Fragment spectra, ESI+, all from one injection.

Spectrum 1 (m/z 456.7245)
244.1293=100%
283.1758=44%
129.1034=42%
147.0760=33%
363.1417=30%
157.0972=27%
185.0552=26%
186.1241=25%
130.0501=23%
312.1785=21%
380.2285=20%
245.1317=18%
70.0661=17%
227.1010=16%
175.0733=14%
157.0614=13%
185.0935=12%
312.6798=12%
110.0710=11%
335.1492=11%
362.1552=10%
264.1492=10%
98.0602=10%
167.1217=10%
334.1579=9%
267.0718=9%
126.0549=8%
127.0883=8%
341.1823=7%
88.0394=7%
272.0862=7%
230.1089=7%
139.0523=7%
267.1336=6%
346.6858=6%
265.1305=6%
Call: Low-mass fragments fit 147.0760 C5H11N2O3+, 130.0501 C5H8NO3+, 129.1034 C6H13N2O+, 110.0710 C5H8N3+, 88.0394 C3H6NO2+, 70.0661 C4H8N+. It comes off at 1.6 min.

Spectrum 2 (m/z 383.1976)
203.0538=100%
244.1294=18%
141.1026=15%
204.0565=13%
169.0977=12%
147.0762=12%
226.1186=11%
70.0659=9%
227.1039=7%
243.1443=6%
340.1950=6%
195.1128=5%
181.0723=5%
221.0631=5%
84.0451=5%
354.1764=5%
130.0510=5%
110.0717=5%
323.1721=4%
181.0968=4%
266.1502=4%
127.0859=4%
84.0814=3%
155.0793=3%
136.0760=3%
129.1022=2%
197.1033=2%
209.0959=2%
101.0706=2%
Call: Low-mass fragments fit 147.0762 C5H11N2O3+, 70.0659 C4H8N+. It comes off at 2.2 min.

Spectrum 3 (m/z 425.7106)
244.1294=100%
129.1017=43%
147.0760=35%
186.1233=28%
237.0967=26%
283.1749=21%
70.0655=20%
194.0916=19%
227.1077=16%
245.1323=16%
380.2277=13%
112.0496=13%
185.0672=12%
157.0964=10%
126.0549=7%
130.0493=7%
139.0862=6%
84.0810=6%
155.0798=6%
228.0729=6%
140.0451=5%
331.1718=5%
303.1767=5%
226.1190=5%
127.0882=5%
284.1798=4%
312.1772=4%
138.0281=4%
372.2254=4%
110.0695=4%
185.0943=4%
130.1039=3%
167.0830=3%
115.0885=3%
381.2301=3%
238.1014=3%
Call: Low-mass fragments fit 147.0760 C5H11N2O3+, 140.0451 C5H6N3O2+, 130.0493 C5H8NO3+, 84.0810 C5H10N+, 70.0655 C4H8N+. It comes off at 2.3 min.

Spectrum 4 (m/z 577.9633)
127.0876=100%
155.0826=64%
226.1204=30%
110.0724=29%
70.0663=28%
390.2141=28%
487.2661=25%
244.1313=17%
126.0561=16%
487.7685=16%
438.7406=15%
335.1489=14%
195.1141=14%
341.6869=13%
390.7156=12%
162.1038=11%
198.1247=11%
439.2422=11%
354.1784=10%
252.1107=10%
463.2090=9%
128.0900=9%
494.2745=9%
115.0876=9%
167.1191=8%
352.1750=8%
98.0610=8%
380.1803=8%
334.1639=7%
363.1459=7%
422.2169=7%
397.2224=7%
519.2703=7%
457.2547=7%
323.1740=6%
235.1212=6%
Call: Low-mass fragments fit 167.1191 C9H15N2O+, 127.0876 C6H11N2O+, 126.0561 C6H8NO2+, 115.0876 C5H11N2O+, 98.0610 C5H8NO+, 70.0663 C4H8N+. It comes off at 2.6 min.

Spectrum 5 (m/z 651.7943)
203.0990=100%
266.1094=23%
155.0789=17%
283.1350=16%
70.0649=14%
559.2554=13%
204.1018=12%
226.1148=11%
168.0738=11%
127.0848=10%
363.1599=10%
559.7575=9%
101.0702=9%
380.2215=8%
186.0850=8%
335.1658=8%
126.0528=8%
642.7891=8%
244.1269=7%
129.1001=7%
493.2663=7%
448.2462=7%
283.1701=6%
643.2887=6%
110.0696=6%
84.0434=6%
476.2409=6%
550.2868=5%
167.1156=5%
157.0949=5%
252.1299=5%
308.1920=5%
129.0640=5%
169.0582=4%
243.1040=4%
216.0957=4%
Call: Low-mass fragments fit 101.0702 C4H9N2O+, 70.0649 C4H8N+. It comes off at 2.9 min.

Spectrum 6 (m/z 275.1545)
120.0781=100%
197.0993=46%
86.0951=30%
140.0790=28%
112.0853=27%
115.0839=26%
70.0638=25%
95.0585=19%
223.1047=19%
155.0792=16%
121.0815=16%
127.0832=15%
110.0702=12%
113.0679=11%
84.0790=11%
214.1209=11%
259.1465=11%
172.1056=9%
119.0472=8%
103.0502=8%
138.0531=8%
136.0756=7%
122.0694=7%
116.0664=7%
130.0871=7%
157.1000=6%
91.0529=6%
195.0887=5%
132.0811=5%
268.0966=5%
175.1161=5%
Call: Low-mass fragments fit 130.0871 C6H12NO2+, 103.0502 C3H7N2O2+. It comes off at 2.8 min.

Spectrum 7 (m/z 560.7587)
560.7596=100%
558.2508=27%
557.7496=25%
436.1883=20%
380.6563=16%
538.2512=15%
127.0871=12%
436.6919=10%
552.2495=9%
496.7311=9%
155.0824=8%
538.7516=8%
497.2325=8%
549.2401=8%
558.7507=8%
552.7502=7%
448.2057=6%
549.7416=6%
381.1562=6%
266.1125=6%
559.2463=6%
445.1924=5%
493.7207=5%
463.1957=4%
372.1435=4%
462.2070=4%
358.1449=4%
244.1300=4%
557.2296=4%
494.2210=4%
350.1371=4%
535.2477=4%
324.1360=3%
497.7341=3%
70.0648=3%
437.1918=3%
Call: Low-mass fragments fit 127.0871 C6H11N2O+, 70.0648 C4H8N+. It comes off at 1.1 min.

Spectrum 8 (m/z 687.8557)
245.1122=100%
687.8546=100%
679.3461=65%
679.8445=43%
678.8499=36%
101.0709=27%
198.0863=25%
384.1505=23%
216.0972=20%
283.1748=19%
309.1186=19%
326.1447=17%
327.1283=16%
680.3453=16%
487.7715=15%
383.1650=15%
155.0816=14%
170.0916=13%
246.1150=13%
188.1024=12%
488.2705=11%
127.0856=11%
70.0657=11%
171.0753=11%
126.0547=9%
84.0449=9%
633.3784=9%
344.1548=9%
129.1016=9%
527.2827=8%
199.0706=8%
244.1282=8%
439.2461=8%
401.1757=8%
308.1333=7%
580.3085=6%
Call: Low-mass fragments fit 101.0709 C4H9N2O+, 84.0449 C4H6NO+, 70.0657 C4H8N+. It comes off at 2.5 min.

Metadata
Species: Homo sapiens
MS platform: maXis
Extract: methanol
Time: time point 7
Material: saliva
Data set: SEED - Saliva Metabolomics
